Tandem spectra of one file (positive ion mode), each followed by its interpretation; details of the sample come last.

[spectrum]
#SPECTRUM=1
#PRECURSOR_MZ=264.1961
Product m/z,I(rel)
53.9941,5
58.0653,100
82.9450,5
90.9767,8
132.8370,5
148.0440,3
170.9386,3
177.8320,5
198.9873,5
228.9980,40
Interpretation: C16H26NO2+; most likely C16H25NO2 as [M+H]+. No structure assigned. A better scan would help confirm this. Confidence 0.72. Energy setting: 25.
Peak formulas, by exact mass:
- m/z 58.0653 C3H8N+

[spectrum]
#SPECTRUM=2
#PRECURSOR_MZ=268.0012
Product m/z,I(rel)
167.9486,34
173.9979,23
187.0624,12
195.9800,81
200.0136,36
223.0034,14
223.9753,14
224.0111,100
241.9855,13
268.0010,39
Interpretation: Precursor loses CO2 to 224.0111. Energy setting: 25.

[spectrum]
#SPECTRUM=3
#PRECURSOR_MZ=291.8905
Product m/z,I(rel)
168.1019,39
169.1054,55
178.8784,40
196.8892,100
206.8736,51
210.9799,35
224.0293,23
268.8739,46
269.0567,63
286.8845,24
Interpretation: Likely inorganic or metal-containing ion. Confidence 0.80. Energy setting: 25.

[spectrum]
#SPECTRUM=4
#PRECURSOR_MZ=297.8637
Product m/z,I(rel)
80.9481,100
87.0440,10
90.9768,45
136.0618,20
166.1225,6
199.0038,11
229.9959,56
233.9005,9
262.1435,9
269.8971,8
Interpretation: Fragments with one fitting formula: 87.0440 C4H7O2+. Energy setting: 25.

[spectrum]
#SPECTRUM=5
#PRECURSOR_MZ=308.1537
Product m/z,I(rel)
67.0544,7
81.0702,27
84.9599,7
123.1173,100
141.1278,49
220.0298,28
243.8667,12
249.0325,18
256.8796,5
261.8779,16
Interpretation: Ranked ion formulas (unconfirmed): C13H26NO5S+ (44% of fragment height). Fragments with one fitting formula: 141.1278 C9H17O+, 123.1173 C9H15+, 81.0702 C6H9+, 67.0544 C5H7+. Energy setting: 25.

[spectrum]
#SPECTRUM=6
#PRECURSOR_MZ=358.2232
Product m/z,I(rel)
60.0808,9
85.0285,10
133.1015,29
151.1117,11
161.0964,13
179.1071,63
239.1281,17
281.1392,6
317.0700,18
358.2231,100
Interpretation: Ranked ion formulas (unconfirmed): C18H32NO6+ (64% of fragment height). If C18H32NO6+: fragment formulas: 281.1392 C15H21O5+, 239.1281 C13H19O4+, 179.1071 C11H15O2+, 161.0964 C11H13O+, 151.1117 C10H15O+, 133.1015 C10H13+, 85.0285 C4H5O2+, 60.0808 C3H10N+. Energy setting: 25.

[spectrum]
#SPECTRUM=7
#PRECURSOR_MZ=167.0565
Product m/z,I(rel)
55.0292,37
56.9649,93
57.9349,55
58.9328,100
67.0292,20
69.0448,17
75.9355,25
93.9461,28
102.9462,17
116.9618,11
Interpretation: Ion formula probably C6H7N4O2+. Some main peaks are unassigned, so the spectrum may be mixed. Energy setting: 80.

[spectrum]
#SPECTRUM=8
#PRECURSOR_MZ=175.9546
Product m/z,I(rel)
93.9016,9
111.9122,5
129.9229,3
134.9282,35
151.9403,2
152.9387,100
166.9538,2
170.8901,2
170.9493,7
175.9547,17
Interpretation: Likely inorganic or metal-containing ion. Confidence 0.80. Energy setting: 20.

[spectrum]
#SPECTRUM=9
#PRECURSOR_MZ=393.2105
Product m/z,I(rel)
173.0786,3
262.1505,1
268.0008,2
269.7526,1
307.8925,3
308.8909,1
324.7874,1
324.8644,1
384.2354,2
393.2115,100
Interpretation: Composition C16H34NaO9+; not identified further. A better scan would help confirm this. Energy setting: 10.

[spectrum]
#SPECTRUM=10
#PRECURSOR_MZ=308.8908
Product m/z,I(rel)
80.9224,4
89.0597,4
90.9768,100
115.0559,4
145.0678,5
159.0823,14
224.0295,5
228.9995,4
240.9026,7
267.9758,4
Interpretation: Likely inorganic or metal-containing ion. A better scan would help confirm this. Confidence 0.78. Energy setting: 20.

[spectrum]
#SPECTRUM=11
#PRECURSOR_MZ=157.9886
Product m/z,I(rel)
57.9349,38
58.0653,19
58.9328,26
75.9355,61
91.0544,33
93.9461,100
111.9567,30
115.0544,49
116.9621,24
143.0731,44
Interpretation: Likely inorganic or metal-containing ion. Confidence 0.80. Energy setting: 60.

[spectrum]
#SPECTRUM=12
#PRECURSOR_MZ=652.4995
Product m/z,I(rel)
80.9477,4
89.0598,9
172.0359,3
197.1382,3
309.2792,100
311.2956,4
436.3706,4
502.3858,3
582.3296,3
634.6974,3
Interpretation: Tentatively CCCCCCCCC=CCCCCCCCC(=O)OCCOCCOCCOCCOCCOCCOCCOCCO or a related isomer (C34H66O10, [M+NH4]+). Likely class: Fatty Acyls. A better scan would help confirm this. Confidence 0.54. Energy setting: 40.
Candidates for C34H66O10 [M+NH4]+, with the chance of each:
- CCCCCCCCC=CCCCCCCCC(=O)OCCOCCOCCOCCOCCOCCOCCOCCO: 0.54
- none of these: 0.46
Peak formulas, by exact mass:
- m/z 309.2792 C20H37O2+

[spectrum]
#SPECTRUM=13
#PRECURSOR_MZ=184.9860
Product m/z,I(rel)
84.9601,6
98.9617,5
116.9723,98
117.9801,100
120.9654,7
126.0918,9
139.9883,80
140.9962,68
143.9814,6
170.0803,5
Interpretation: Likely inorganic or metal-containing ion. Confidence 0.80. Energy setting: 30.

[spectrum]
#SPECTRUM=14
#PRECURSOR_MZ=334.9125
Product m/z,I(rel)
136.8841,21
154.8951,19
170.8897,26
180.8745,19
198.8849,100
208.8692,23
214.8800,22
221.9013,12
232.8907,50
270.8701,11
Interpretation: Likely inorganic or metal-containing ion. Confidence 0.80. Energy setting: 40.

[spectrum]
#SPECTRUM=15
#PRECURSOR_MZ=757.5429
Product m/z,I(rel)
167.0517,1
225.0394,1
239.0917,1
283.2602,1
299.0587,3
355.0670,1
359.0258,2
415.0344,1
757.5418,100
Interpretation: Likely siloxane background ion. Confidence 0.95. Energy setting: 30.

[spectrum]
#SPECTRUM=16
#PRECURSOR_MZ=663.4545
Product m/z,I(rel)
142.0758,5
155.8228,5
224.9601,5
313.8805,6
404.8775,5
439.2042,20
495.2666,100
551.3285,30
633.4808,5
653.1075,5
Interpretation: Ranked ion formulas (unconfirmed): C42H64O4P+ (48% of fragment height). Top candidate: [M+H]+ of C42H63O4P. If C42H64O4P+: main product ions: 551.3285 C34H48O4P+, 495.2666 C30H40O4P+, 439.2042 C26H32O4P+. Energy setting: 30.

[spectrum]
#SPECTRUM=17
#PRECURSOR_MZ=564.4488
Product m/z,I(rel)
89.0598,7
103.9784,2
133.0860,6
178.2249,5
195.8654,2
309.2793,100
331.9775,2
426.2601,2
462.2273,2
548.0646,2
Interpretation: Tentatively CCCCCCCCC=CCCCCCCCC(=O)OCCOCCOCCOCCOCCOCCO or a related isomer (C30H58O8, [M+NH4]+). A better scan would help confirm this. Confidence 0.59. Energy setting: 30.
Candidates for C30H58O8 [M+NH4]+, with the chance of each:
- CCCCCCCCC=CCCCCCCCC(=O)OCCOCCOCCOCCOCCOCCO: 0.59
- none of these: 0.41
Peak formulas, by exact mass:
- m/z 309.2793 C20H37O2+

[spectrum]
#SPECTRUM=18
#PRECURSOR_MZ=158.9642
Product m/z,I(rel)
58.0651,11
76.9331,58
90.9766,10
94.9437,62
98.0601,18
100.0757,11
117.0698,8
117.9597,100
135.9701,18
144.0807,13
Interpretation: Likely inorganic or metal-containing ion. Confidence 0.80. Energy setting: 30.

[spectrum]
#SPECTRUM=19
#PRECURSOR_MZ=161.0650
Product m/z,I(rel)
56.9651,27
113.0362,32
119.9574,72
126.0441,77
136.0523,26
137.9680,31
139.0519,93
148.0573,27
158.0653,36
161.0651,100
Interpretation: Unassigned. Energy setting: 25.

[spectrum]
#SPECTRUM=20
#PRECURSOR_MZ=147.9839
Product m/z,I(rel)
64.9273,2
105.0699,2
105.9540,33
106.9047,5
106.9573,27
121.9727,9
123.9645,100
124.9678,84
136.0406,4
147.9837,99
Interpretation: Likely inorganic or metal-containing ion. Confidence 0.80. Energy setting: 10.

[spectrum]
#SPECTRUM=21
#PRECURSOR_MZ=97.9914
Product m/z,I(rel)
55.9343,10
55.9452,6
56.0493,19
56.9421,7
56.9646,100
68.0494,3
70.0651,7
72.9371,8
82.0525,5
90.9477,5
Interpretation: Unassigned. Energy setting: 50.

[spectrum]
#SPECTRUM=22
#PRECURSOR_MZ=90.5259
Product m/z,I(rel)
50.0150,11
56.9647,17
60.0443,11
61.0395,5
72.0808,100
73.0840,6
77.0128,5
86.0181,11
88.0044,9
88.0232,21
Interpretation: Unassigned. Energy setting: 10.

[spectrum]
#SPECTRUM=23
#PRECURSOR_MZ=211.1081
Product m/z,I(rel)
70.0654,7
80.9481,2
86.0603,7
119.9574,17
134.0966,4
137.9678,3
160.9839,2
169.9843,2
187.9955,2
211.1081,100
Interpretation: Composition C10H15N2O3+; not identified further. A better scan would help confirm this. Energy setting: 20.

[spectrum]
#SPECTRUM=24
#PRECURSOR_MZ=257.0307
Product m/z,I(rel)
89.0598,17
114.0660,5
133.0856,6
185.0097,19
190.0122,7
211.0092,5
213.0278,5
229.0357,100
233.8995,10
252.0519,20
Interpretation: Ranked ion formulas (unconfirmed): C11H13O3S2+ (45% of fragment height). Precursor loses CO to 229.0357. Fragments with one fitting formula: 89.0598 C4H9O2+. Commonly read as 89.0598 (polyethylene glycol unit), though other structures fit. Energy setting: 25.

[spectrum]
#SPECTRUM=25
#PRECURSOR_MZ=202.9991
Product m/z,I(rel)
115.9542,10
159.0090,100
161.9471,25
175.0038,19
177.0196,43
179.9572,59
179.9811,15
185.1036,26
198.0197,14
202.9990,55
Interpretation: Precursor loses CO to 175.0038, CO2 to 159.0090. Energy setting: 10.

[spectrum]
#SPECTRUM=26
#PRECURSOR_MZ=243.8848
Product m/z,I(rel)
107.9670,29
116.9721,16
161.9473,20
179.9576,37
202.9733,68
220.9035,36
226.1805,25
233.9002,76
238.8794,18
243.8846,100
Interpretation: Likely inorganic or metal-containing ion. Confidence 0.65. Energy setting: 10.

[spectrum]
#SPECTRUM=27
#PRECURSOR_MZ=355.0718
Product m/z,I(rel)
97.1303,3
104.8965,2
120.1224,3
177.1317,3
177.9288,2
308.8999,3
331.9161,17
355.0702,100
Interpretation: Likely inorganic or metal-containing ion. Confidence 0.65. Energy setting: 10.

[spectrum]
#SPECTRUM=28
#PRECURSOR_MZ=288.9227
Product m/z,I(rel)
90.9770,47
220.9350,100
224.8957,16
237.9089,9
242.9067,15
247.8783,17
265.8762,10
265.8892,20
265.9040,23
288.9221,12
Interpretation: Likely inorganic or metal-containing ion. Confidence 0.65. Energy setting: 15.

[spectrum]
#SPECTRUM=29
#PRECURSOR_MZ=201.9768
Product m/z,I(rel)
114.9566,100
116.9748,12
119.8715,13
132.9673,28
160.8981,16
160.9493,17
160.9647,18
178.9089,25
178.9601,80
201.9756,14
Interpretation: Likely inorganic or metal-containing ion. Confidence 0.80. Energy setting: 20.

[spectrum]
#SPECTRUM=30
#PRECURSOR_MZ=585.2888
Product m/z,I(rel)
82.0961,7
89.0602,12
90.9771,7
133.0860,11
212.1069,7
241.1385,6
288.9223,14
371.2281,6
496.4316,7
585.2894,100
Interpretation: Ion formula probably C24H50KO13+. Energy setting: 20.

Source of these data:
Study organism: Homo sapiens
Title: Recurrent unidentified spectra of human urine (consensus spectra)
